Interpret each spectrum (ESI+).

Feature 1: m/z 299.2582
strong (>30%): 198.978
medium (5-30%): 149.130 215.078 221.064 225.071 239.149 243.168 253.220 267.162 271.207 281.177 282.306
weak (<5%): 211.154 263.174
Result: Best ion formula, uncertain: C18H35O3+. This scan alone may not settle the call. Much of the strong signal is not assigned to this ion. Retention time: 14.5 min.

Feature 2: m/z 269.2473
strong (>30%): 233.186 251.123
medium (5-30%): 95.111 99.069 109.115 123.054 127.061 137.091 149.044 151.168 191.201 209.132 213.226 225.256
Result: The ion is C17H33O2+. This scan alone may not settle the call. Much of the strong signal is not assigned to this ion. Retention time: 14.6 min.

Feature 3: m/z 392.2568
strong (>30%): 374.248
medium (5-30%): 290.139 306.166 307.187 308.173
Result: Ranked ion formulas (unconfirmed): C26H34NO2+, score 0.46. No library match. Retention time: 14.6 min.

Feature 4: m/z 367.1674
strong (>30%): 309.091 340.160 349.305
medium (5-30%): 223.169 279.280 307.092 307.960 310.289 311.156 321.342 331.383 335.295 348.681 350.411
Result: Best ion formula, uncertain: C22H19N6+. This scan alone may not settle the call. Retention time: 14.8 min.

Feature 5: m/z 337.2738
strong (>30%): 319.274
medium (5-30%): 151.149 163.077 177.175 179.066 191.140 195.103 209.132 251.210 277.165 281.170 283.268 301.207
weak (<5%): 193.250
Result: The ion is C21H37O3+. This scan alone may not settle the call. Much of the strong signal is not assigned to this ion. Retention time: 14.8 min.

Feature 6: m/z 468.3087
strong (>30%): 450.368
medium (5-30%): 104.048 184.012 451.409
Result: The ion is C22H47NO7P+. This scan alone may not settle the call. Much of the strong signal is not assigned to this ion. Retention time: 14.9 min.

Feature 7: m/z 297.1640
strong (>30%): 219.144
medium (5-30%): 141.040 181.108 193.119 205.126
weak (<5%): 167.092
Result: The ion is C23H21+. This scan alone may not settle the call. Much of the strong signal is not assigned to this ion. Retention time: 15.0 min.

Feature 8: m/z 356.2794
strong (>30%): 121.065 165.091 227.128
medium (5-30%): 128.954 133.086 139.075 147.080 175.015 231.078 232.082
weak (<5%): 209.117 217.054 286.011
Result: Assigned ions: 227.128 C12H19O4+, 165.091 C10H13O2+, 147.080 C10H11O+, 139.075 C8H11O2+, 121.065 C8H9O+. Tentatively CC(C)(C)CC(C)(C)c1ccc(OCCOCCOCCO)cc1 (C20H34O4, [M+NH4]+). Class: Benzene and substituted derivatives. Estimated probability 0.63. Retention time: 15.1 min.
Possible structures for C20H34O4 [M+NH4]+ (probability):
- CC(C)(C)CC(C)(C)c1ccc(OCCOCCOCCO)cc1 (0.63)
- CCCCCC(C)(C)c1ccc(OCCOCCOCCO)cc1 (0.06)
- not listed (0.31)

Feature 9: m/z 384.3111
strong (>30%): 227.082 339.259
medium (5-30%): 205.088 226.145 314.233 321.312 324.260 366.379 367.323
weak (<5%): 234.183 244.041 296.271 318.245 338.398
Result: The ion is C22H42NO4+. This scan alone may not settle the call. Much of the strong signal is not assigned to this ion. Retention time: 15.2 min.

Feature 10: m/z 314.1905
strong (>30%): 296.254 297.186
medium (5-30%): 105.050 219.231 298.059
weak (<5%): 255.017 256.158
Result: Best ion formula, uncertain: C23H24N+. Another ion of the same compound would help confirm this. Much of the strong signal is not assigned to this ion. Retention time: 15.2 min.

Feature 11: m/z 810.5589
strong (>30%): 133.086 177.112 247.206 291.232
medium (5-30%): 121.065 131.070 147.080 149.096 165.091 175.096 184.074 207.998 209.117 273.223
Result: Assigned ions: 291.232 C19H31O2+, 247.206 C17H27O+, 177.112 C8H17O4+, 133.086 C6H13O3+. [M+NH4]+ of C41H76O14; a weak lead is CCCCCCCCCc1ccc(OCCOCCOCCOCCOCCOCCOCCOCCOCCOCCOCCOCCOCCO)cc1 or something close to it. Class: Phenol ethers. Estimated probability 0.52. Retention time: 15.3 min.
Possible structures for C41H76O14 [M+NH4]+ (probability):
- CCCCCCCCCc1ccc(OCCOCCOCCOCCOCCOCCOCCOCCOCCOCCOCCOCCOCCO)cc1 (0.38)
- CCC(C)CCC(CC)c1ccc(OCCOCCOCCOCCOCCOCCOCCOCCOCCOCCOCCOCCOCCO)cc1 (0.06)
- CCCCCCC(C)(C)c1ccc(OCCOCCOCCOCCOCCOCCOCCOCCOCCOCCOCCOCCOCCO)cc1 (0.05)
- CCCCCC(C)(CC)c1ccc(OCCOCCOCCOCCOCCOCCOCCOCCOCCOCCOCCOCCOCCO)cc1 (0.04)
- not listed (0.47)

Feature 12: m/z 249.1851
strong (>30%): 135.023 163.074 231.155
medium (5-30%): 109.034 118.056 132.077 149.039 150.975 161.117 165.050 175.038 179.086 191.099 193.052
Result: The ion is C16H25O2+. This scan alone may not settle the call. Much of the strong signal is not assigned to this ion. Retention time: 15.3 min.

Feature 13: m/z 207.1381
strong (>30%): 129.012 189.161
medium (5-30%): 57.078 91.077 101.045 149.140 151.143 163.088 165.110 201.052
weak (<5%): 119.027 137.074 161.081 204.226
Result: The ion is C13H19O2+. This scan alone may not settle the call. Much of the strong signal is not assigned to this ion. Retention time: 15.4 min.

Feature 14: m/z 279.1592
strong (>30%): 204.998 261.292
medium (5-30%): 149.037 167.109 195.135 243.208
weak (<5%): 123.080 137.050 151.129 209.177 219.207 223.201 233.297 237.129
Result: The ion is C16H23O4+. This scan alone may not settle the call. Much of the strong signal is not assigned to this ion. Retention time: 15.4 min.

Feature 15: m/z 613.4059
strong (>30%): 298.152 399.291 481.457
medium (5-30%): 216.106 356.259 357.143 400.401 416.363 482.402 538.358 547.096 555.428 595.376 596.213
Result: Best ion formula, uncertain: C32H57N2O9+. This scan alone may not settle the call. Retention time: 15.4 min.

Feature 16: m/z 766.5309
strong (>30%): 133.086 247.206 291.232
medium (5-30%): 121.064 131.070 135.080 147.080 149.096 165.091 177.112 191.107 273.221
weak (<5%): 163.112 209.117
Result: Peaks explained: 291.232 C19H31O2+, 247.206 C17H27O+, 147.080 C10H11O+, 133.086 C6H13O3+. [M+NH4]+ of C39H72O13; a weak lead is CCCCCCCCCc1ccc(OCCOCCOCCOCCOCCOCCOCCOCCOCCOCCOCCOCCO)cc1 or something close to it. Class: Phenol ethers. Estimated probability 0.52. Retention time: 15.4 min.
Possible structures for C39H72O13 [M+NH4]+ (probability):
- CCCCCCCCCc1ccc(OCCOCCOCCOCCOCCOCCOCCOCCOCCOCCOCCOCCO)cc1 (0.36)
- CCC(C)CCC(CC)c1ccc(OCCOCCOCCOCCOCCOCCOCCOCCOCCOCCOCCOCCO)cc1 (0.04)
- CCCCCCC(C)(C)c1ccc(OCCOCCOCCOCCOCCOCCOCCOCCOCCOCCOCCOCCO)cc1 (0.03)
- not listed (0.57)

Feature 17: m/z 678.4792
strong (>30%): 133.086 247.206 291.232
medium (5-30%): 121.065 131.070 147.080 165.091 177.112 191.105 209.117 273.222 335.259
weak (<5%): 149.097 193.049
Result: Fragments: 291.232 C19H31O2+, 133.086 C6H13O3+. [M+NH4]+ of C35H64O11; a weak lead is CCCCCCCCCc1ccc(OCCOCCOCCOCCOCCOCCOCCOCCOCCOCCO)cc1 or something close to it. Estimated probability 0.52. Retention time: 15.4 min.
Possible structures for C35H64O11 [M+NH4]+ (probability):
- CCCCCCCCCc1ccc(OCCOCCOCCOCCOCCOCCOCCOCCOCCOCCO)cc1 (0.34)
- CC(C)CC(C)CC(C)c1ccc(OCCOCCOCCOCCOCCOCCOCCOCCOCCOCCO)cc1 (0.06)
- CCC(C)CCC(CC)c1ccc(OCCOCCOCCOCCOCCOCCOCCOCCOCCOCCO)cc1 (0.06)
- CCCCCCC(C)(C)c1ccc(OCCOCCOCCOCCOCCOCCOCCOCCOCCOCCO)cc1 (0.04)
- CC(C)CCCCCCc1ccc(OCCOCCOCCOCCOCCOCCOCCOCCOCCOCCO)cc1 (0.03)
- not listed (0.47)

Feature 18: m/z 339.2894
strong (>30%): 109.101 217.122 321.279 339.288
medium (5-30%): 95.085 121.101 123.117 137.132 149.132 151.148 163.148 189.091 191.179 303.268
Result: Losses from the precursor: H2O to 321.279, 2 H2O to 303.268. Peaks explained: 321.279 C21H37O2+, 303.268 C21H35O+, 151.148 C11H19+, 149.132 C11H17+, 123.117 C9H15+, 109.101 C8H13+. The ion is C21H39O3+. Estimated probability 0.99. Retention time: 15.5 min.

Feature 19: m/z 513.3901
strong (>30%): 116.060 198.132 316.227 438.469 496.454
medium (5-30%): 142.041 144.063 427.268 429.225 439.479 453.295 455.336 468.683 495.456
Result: The ion is C28H53N2O6+. This scan alone may not settle the call. Much of the strong signal is not assigned to this ion. Retention time: 15.5 min.

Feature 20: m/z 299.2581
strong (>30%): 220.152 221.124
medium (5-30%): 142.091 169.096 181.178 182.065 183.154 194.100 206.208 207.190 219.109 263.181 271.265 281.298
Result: Best ion formula, uncertain: C18H35O3+. Much of the strong signal is not assigned to this ion. Retention time: 15.5 min.

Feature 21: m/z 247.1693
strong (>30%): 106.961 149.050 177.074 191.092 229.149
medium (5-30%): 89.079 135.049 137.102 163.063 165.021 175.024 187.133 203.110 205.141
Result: The ion is C16H23O2+. This scan alone may not settle the call. Much of the strong signal is not assigned to this ion. Retention time: 15.6 min.

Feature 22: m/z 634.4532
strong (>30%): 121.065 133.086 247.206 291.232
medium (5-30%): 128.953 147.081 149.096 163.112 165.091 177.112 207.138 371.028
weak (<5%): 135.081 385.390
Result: Peaks explained: 247.206 C17H27O+, 133.086 C6H13O3+. Tentatively Nonoxynol-9, CCCCCCCCCc1ccc(OCCOCCOCCOCCOCCOCCOCCOCCOCCO)cc1 (C33H60O10, [M+NH4]+). Class: Phenol ethers. Estimated probability 0.64. Retention time: 15.7 min.
Possible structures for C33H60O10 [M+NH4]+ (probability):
- Nonoxynol-9, CCCCCCCCCc1ccc(OCCOCCOCCOCCOCCOCCOCCOCCOCCO)cc1 (0.64)
- CCC(C)CC(C)(CC)c1ccc(OCCOCCOCCOCCOCCOCCOCCOCCOCCO)cc1 (0.06)
- CCC(C)CCC(CC)c1ccc(OCCOCCOCCOCCOCCOCCOCCOCCOCCO)cc1 (0.05)
- CCCCCCC(C)(C)c1ccc(OCCOCCOCCOCCOCCOCCOCCOCCOCCO)cc1 (0.04)
- not listed (0.21)

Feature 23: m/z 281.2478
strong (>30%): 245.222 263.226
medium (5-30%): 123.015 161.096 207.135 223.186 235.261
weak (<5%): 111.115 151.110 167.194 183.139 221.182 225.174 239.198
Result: The ion is C18H33O2+. This scan alone may not settle the call. Much of the strong signal is not assigned to this ion. Retention time: 15.7 min.

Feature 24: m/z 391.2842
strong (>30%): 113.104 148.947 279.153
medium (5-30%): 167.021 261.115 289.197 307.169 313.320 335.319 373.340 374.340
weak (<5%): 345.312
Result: Best ion formula, uncertain: C24H39O4+. Much of the strong signal is not assigned to this ion. Retention time: 15.8 min.

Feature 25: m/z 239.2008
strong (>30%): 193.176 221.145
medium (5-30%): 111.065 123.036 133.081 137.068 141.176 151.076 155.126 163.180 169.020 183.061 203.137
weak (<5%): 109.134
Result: The ion is C15H27O2+. This scan alone may not settle the call. Much of the strong signal is not assigned to this ion. Retention time: 15.9 min.

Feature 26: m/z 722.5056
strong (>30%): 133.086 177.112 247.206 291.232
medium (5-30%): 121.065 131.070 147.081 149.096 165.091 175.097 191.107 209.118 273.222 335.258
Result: Fragments: 291.232 C19H31O2+, 247.206 C17H27O+, 177.112 C8H17O4+, 133.086 C6H13O3+. [M+NH4]+ of C37H68O12; a weak lead is CCCCCCCCCc1ccc(OCCOCCOCCOCCOCCOCCOCCOCCOCCOCCOCCO)cc1 or something close to it. Estimated probability 0.53. Retention time: 15.9 min.
Possible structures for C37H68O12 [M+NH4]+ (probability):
- CCCCCCCCCc1ccc(OCCOCCOCCOCCOCCOCCOCCOCCOCCOCCOCCO)cc1 (0.39)
- CCCCCCC(C)(C)c1ccc(OCCOCCOCCOCCOCCOCCOCCOCCOCCOCCOCCO)cc1 (0.05)
- CCC(C)CCC(CC)c1ccc(OCCOCCOCCOCCOCCOCCOCCOCCOCCOCCOCCO)cc1 (0.05)
- CCCCCC(C)(CC)c1ccc(OCCOCCOCCOCCOCCOCCOCCOCCOCCOCCOCCO)cc1 (0.04)
- not listed (0.47)

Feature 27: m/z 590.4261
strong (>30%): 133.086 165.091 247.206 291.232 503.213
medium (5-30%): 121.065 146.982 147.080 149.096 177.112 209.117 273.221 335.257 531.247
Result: Main product ions: 291.232 C19H31O2+, 247.206 C17H27O+, 209.117 C12H17O3+, 165.091 C10H13O2+, 147.080 C10H11O+, 121.065 C8H9O+. [M+NH4]+ of C31H56O9; a weak lead is CCCCCCCCCc1ccc(OCCOCCOCCOCCOCCOCCOCCOCCO)cc1 or something close to it. Estimated probability 0.52. Retention time: 16.0 min.
Possible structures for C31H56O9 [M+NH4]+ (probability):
- CCCCCCCCCc1ccc(OCCOCCOCCOCCOCCOCCOCCOCCO)cc1 (0.35)
- CCCCCCC(C)(C)c1ccc(OCCOCCOCCOCCOCCOCCOCCOCCO)cc1 (0.08)
- CCCCC(CCCC)c1ccc(OCCOCCOCCOCCOCCOCCOCCOCCO)cc1 (0.04)
- CCC(C)CCC(CC)c1ccc(OCCOCCOCCOCCOCCOCCOCCOCCO)cc1 (0.04)
- not listed (0.49)

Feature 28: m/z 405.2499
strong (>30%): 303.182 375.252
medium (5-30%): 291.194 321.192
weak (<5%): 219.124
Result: Ranked ion formulas (unconfirmed): C21H33N4O4+, score 0.16. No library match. Retention time: 16.0 min.

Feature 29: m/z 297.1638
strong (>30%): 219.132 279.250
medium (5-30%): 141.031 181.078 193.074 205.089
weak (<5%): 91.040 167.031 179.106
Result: The ion is C23H21+. This scan alone may not settle the call. Much of the strong signal is not assigned to this ion. Retention time: 16.1 min.

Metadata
Organism or sample type: Homo sapiens
Instrument: LTQ Orbitrap Velos
Preparation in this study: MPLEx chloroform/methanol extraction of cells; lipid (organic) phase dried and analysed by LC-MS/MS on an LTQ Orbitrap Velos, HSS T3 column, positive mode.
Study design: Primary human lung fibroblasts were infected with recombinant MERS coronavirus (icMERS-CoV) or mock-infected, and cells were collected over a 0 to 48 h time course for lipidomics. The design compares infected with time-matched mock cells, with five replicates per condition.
Material: primary lung fibroblasts
Treatment: mock infection (no virus)
Time: 36 h
Method: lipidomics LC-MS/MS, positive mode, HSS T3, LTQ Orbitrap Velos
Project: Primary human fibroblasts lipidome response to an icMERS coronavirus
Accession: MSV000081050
